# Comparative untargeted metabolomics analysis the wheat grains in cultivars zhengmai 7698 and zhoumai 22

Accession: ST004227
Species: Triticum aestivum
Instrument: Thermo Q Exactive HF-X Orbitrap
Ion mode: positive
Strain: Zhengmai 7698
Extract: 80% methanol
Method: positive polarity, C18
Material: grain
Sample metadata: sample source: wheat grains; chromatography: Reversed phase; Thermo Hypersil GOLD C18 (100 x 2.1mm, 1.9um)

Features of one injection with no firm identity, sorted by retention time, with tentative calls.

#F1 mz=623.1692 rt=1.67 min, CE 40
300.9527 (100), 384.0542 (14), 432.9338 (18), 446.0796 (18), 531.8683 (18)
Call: No confident formula. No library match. The spectrum may be mixed.

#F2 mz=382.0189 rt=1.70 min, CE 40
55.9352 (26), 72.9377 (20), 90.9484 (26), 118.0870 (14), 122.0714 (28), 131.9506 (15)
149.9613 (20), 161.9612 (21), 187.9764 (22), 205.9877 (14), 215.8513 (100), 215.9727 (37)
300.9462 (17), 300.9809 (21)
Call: Likely inorganic or metal-containing ion. (p = 0.65) The spectrum may be mixed.

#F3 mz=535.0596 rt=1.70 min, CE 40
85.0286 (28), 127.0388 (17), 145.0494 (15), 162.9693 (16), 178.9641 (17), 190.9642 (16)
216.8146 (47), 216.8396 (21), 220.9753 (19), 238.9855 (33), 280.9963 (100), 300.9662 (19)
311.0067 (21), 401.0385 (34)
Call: Fragments with one fitting formula: 85.0286 C4H5O2+. No confident formula. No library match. The spectrum may be mixed.

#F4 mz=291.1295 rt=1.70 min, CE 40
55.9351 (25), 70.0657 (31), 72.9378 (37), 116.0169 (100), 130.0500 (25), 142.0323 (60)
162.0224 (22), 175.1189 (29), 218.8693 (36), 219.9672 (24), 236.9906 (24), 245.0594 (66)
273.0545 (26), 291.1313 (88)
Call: Fragments with one fitting formula: 130.0500 C5H8NO3+, 70.0657 C4H8N+. Possible markers: 70.0657 (proline immonium). No confident formula. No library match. The spectrum may be mixed.

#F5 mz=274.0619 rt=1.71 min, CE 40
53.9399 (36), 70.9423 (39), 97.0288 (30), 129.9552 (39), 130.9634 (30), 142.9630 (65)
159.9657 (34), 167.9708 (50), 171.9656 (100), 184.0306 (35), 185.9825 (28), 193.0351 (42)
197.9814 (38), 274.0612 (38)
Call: No confident formula. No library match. The spectrum may be mixed.

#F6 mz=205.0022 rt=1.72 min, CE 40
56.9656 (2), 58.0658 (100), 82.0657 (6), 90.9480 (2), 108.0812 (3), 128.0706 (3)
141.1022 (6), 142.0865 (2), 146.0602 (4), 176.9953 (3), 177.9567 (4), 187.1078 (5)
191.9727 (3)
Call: No confident formula. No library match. The spectrum may be mixed.

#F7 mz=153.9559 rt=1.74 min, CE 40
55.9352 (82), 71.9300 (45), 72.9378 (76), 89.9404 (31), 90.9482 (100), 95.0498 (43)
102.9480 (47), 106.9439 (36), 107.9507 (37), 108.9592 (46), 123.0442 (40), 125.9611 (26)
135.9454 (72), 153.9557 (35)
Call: Likely inorganic or metal-containing ion. (p = 0.65) The spectrum may be mixed.

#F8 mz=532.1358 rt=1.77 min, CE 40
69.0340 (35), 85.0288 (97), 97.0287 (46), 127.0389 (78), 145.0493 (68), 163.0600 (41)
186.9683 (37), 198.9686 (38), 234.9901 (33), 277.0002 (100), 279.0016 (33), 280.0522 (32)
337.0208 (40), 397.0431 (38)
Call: Fragments with one fitting formula: 97.0287 C5H5O2+, 85.0288 C4H5O2+, 69.0340 C4H5O+. No confident formula. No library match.

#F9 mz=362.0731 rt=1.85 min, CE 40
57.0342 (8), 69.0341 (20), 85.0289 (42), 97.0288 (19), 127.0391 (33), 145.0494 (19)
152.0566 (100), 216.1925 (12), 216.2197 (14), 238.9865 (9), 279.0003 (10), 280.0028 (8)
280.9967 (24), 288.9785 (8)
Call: Fragments with one fitting formula: 97.0288 C5H5O2+, 85.0289 C4H5O2+, 69.0341 C4H5O+, 57.0342 C3H5O+. No confident formula. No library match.

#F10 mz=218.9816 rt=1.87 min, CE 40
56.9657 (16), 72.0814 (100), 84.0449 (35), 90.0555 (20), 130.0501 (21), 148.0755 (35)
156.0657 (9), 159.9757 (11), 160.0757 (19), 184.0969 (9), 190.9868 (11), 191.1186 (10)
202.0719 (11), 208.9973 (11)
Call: Likely inorganic or metal-containing ion. A better scan would help confirm this. (p = 0.78) The spectrum may be mixed.

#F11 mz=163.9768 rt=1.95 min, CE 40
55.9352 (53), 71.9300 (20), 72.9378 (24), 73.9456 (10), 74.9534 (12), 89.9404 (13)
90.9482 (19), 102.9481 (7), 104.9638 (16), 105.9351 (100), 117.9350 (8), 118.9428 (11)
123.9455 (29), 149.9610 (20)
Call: Likely inorganic or metal-containing ion. (p = 0.80)

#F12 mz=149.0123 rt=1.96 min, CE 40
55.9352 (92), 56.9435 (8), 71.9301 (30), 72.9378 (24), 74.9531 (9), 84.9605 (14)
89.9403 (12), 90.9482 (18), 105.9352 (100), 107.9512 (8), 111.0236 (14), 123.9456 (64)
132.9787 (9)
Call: Likely inorganic or metal-containing ion. (p = 0.80) The spectrum may be mixed.

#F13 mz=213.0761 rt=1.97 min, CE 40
55.9351 (16), 109.0648 (12) C7H9O+ (loss of C3H4O4), 139.0388 (17) C7H7O3+ (loss of C3H6O2), 153.0543 (8) C8H9O3+ (loss of C2H4O2), 154.0627 (78) C8H10O3+•, 166.9649 (6)
168.9251 (9), 168.9745 (8), 169.0862 (7) C9H13O3+ (loss of CO2), 181.0498 (100) C9H9O4+ (loss of CH4O), 183.9124 (25), 201.9226 (11)
203.9392 (10), 213.0746 (19) precursor
Call: Tentatively Methyl syringate, COC(=O)c1cc(OC)c(O)c(OC)c1 (C10H12O5, [M+H]+). (p = 0.52).
Possible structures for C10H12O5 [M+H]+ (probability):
  52% Methyl syringate, COC(=O)c1cc(OC)c(O)c(OC)c1
  48% none of these

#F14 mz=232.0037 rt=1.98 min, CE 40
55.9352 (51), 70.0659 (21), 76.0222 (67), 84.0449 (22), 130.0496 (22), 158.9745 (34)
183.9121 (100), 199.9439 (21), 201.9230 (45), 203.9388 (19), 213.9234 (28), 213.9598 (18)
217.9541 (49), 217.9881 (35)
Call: Likely inorganic or metal-containing ion. (p = 0.80) The spectrum may be mixed.

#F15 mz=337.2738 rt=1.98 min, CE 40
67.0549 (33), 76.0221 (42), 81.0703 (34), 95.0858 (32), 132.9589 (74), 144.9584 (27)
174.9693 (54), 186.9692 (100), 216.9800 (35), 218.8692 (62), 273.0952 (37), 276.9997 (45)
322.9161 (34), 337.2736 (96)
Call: Fragments with one fitting formula: 95.0858 C7H11+, 81.0703 C6H9+, 67.0549 C5H7+. No confident formula. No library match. The spectrum may be mixed.
